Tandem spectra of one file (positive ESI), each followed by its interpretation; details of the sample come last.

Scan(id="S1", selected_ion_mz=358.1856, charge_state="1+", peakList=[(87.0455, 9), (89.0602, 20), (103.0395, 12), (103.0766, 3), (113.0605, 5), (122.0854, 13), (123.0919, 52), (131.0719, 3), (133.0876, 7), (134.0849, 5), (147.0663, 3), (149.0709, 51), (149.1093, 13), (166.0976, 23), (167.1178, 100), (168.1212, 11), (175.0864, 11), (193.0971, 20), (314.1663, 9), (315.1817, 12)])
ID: Likely formula C18H23N5O3 ([M+H]+, ion C18H24N5O3+). (p = 0.86). tR 106 s.
Peak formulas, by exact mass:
  m/z 87.0455 C4H7O2+
  m/z 103.0395 C4H7O3+
  m/z 113.0605 C6H9O2+
  m/z 123.0919 C7H11N2+
  m/z 149.0709 C8H9N2O+
  m/z 166.0976 C8H12N3O+
  m/z 167.1178 C9H15N2O+
  m/z 175.0864 C10H11N2O+
  m/z 193.0971 C10H13N2O2+
  m/z 315.1817 C17H23N4O2+ loss of HNCO

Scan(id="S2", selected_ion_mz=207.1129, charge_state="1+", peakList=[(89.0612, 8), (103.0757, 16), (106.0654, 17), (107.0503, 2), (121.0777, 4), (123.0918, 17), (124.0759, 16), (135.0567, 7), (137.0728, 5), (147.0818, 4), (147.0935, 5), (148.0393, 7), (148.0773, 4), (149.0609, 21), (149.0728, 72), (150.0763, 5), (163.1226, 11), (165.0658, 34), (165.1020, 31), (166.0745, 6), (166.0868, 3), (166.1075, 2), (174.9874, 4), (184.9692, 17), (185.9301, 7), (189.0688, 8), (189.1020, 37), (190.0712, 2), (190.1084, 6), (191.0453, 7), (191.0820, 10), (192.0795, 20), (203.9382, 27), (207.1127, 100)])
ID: Likely formula C11H14N2O2 ([M+H]+, ion C11H15N2O2+). (p = 0.92). tR 107 s.
Peak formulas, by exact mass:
  m/z 103.0757 C5H11O2+
  m/z 106.0654 C7H8N+
  m/z 121.0777 C7H9N2+ loss of C4H6O2
  m/z 123.0918 C7H11N2+ loss of C4H4O2
  m/z 124.0759 C7H10NO+ loss of C4H5NO
  m/z 135.0567 C7H7N2O+ loss of C4H8O
  m/z 147.0818 C10H11O+ loss of CH4N2O
  m/z 148.0393 C8H6NO2+ loss of C3H9N
  m/z 148.0773 C9H10NO+ loss of C2H5NO
  m/z 149.0609 C9H9O2+ loss of C2H6N2
  m/z 163.1226 C10H15N2+ loss of CO2
  m/z 165.0658 C8H9N2O2+ loss of C3H6
  m/z 165.1020 C9H13N2O+ loss of C2H2O
  m/z 189.1020 C11H13N2O+ loss of H2O
  m/z 191.0820 C10H11N2O2+ loss of CH4
  m/z 207.1127 C11H15N2O2+ precursor

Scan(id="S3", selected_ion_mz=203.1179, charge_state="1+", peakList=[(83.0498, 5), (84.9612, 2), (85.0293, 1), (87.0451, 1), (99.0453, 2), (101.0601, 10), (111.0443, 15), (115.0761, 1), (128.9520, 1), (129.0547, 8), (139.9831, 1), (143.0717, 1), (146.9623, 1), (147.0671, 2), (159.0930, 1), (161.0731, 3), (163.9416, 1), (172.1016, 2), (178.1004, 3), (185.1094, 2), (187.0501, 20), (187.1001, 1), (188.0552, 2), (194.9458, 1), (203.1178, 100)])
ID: The ion is C12H15N2O+. This scan alone may not settle the call. tR 102 s.

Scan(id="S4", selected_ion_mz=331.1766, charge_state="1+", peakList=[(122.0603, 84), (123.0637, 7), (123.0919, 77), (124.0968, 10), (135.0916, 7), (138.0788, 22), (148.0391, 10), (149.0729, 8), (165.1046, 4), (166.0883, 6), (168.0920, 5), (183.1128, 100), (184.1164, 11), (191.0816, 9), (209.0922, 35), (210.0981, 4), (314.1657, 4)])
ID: Small ions: 135.0916 C8H11N2+, 123.0919 C7H11N2+. tR 100 s.

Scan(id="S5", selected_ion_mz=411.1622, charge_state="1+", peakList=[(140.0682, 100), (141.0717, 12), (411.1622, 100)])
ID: The ion is C18H28NaO9+. Another ion of the same compound would help confirm this. Much of the strong signal is not assigned to this ion. tR 98 s.

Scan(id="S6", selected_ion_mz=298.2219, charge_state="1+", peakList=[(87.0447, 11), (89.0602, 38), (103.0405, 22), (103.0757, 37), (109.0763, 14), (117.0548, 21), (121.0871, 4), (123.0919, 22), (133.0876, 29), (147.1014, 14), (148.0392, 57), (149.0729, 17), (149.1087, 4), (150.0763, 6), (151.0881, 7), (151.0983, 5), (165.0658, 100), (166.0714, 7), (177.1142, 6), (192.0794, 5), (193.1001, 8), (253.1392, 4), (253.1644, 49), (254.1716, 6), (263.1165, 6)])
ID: Ion formula probably C13H32NO6+. This scan alone may not settle the call. (p = 0.68). tR 108 s.
Peak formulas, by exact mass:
  m/z 87.0447 C4H7O2+
  m/z 89.0602 C4H9O2+
  m/z 103.0405 C4H7O3+
  m/z 103.0757 C5H11O2+
  m/z 117.0548 C5H9O3+
  m/z 147.1014 C7H15O3+
  m/z 253.1644 C11H25O6+ loss of C2H7N

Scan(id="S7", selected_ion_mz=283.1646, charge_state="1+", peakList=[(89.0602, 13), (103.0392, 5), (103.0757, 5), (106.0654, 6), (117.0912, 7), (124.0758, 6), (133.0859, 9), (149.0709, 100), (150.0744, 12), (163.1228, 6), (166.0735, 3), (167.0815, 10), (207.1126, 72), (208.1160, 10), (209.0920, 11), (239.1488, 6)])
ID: Ion formula probably C14H23N2O4+. (p = 0.53). tR 105 s.
Peak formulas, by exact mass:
  m/z 103.0392 C4H7O3+
  m/z 103.0757 C5H11O2+
  m/z 106.0654 C7H8N+
  m/z 117.0912 C6H13O2+
  m/z 124.0758 C7H10NO+
  m/z 149.0709 C8H9N2O+
  m/z 163.1228 C10H15N2+
  m/z 167.0815 C8H11N2O2+
  m/z 207.1126 C11H15N2O2+ loss of C3H8O2
  m/z 209.0920 C10H13N2O3+ loss of C4H10O

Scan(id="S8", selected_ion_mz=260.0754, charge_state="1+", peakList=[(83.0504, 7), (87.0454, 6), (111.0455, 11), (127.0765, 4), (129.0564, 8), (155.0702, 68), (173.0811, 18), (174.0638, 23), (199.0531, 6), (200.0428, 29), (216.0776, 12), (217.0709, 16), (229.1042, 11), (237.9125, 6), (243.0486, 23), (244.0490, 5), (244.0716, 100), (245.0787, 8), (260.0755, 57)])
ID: Likely formula C9H11N5O3 ([M+Na]+, ion C9H11N5NaO3+). This scan alone may not settle the call. (p = 0.71). tR 96 s.
Peak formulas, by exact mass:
  m/z 83.0504 C5H7O+
  m/z 87.0454 C4H7O2+
  m/z 111.0455 C6H7O2+
  m/z 200.0428 C8H7N3NaO2+ loss of CH4N2O
  m/z 217.0709 C8H10N4NaO2+ loss of HNCO
  m/z 243.0486 C9H8N4NaO3+ loss of NH3
  m/z 260.0755 C9H11N5NaO3+ precursor

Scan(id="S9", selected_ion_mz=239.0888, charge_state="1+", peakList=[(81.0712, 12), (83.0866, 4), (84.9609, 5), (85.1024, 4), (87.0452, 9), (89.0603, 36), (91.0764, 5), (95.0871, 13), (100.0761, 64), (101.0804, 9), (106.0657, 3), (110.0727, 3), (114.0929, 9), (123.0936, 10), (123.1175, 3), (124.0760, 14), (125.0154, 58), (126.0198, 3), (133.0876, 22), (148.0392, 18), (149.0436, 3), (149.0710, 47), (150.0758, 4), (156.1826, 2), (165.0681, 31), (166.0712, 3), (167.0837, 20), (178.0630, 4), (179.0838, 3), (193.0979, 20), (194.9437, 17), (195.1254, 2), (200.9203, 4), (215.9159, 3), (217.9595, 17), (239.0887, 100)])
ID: Ion formula probably C10H16NaO5+. Another ion of the same compound would help confirm this. Much of the strong signal is not assigned to this ion. tR 103 s.

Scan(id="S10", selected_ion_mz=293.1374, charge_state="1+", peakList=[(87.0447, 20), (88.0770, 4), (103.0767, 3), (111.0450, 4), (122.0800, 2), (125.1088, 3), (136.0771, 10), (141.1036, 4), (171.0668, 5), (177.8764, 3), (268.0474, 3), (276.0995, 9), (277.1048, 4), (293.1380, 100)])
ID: Small ions: 141.1036 C7H13N2O+, 136.0771 C8H10NO+, 125.1088 C7H13N2+, 103.0767 C5H11O2+, 88.0770 C4H10NO+, 87.0447 C4H7O2+. Possible markers: 136.0771 (tyrosine immonium). tR 102 s.

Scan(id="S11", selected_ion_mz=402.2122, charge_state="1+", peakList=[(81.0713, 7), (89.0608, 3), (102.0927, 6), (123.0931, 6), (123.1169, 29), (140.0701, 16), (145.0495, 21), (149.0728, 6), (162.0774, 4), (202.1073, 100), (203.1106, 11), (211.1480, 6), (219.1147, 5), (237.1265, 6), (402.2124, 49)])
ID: Likely formula C19H31NO8 ([M+H]+, ion C19H32NO8+). Likely class: Carboxylic acids and derivatives. This scan alone may not settle the call. (p = 0.92). tR 109 s.
Peak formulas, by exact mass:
  m/z 81.0713 C6H9+
  m/z 102.0927 C5H12NO+
  m/z 123.1169 C9H15+
  m/z 140.0701 C7H10NO2+
  m/z 145.0495 C6H9O4+
  m/z 162.0774 C6H12NO4+
  m/z 202.1073 C9H16NO4+
  m/z 211.1480 C16H19+
  m/z 237.1265 C17H17O+
  m/z 402.2124 C19H32NO8+ precursor
Possible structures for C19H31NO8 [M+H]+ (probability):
  CC1(C)CC(OC(=O)CCC(=O)O)CC(C)(C)N1CCOC(=O)CCC(=O)O (in silico): 0.20
  something else: 0.80

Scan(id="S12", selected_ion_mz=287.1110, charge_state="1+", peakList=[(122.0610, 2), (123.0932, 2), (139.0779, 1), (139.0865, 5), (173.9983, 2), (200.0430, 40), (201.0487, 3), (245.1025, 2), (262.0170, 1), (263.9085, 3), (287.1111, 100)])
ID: Likely formula C12H16N4O3 ([M+Na]+, ion C12H16N4NaO3+). Another ion of the same compound would help confirm this. (p = 0.76). tR 106 s.
Peak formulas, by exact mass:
  m/z 122.0610 C7H8NO+
  m/z 123.0932 C7H11N2+
  m/z 139.0865 C7H11N2O+
  m/z 200.0430 C8H7N3NaO2+ loss of C4H9NO
  m/z 245.1025 C10H14N4NaO2+ loss of C2H2O
  m/z 287.1111 C12H16N4NaO3+ precursor

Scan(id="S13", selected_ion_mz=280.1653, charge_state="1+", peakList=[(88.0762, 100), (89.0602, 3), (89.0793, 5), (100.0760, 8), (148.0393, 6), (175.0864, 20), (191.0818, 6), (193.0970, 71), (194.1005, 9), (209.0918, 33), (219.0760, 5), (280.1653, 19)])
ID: Likely formula C14H21N3O3 ([M+H]+, ion C14H22N3O3+). (p = 0.84). tR 107 s.
Peak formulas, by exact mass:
  m/z 88.0762 C4H10NO+
  m/z 100.0760 C5H10NO+
  m/z 148.0393 C8H6NO2+
  m/z 175.0864 C10H11N2O+
  m/z 191.0818 C10H11N2O2+ loss of C4H11NO
  m/z 193.0970 C10H13N2O2+ loss of C4H9NO
  m/z 209.0918 C10H13N2O3+ loss of C4H9N
  m/z 280.1653 C14H22N3O3+ precursor

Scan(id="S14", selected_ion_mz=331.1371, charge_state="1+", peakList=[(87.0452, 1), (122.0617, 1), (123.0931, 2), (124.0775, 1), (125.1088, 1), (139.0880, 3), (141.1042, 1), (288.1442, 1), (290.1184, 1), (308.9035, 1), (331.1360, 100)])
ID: The ion is C13H24NaO8+. Another ion of the same compound would help confirm this. tR 109 s.

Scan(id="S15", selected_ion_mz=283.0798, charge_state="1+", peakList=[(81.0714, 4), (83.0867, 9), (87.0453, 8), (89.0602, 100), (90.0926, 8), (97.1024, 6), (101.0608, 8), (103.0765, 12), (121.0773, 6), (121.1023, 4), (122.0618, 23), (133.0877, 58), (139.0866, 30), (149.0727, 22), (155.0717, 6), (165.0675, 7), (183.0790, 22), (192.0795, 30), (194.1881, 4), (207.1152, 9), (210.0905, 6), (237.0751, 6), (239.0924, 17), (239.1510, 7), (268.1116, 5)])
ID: Small ions: 103.0765 C5H11O2+, 101.0608 C5H9O2+, 97.1024 C7H13+, 90.0926 C4H12NO+, 89.0602 C4H9O2+, 87.0453 C4H7O2+, 83.0867 C6H11+. Possible markers: 89.0602 (polyethylene glycol unit). tR 99 s.

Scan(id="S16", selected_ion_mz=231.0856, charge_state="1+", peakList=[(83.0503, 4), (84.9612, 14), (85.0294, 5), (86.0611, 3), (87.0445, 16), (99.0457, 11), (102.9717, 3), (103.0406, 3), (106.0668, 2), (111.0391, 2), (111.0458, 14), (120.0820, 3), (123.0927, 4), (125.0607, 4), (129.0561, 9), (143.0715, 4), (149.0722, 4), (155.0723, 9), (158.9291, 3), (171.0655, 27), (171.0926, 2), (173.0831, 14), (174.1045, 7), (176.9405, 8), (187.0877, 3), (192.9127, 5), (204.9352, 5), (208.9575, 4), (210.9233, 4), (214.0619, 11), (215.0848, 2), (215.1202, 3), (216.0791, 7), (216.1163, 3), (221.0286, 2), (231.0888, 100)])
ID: Losses from the precursor: C2H4O2 to 171.0655. Small ions: 125.0607 C7H9O2+, 123.0927 C7H11N2+, 87.0445 C4H7O2+, 86.0611 C4H8NO+, 85.0294 C4H5O2+, 83.0503 C5H7O+. tR 101 s.

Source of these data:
Species: Homo sapiens
MS platform: Q Exactive
Preparation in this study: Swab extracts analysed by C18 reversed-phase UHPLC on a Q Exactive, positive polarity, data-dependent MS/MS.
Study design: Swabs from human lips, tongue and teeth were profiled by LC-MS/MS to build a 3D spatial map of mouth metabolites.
Method: C18 RP-UHPLC, Q Exactive, positive mode
Material: mouth swab
Dataset: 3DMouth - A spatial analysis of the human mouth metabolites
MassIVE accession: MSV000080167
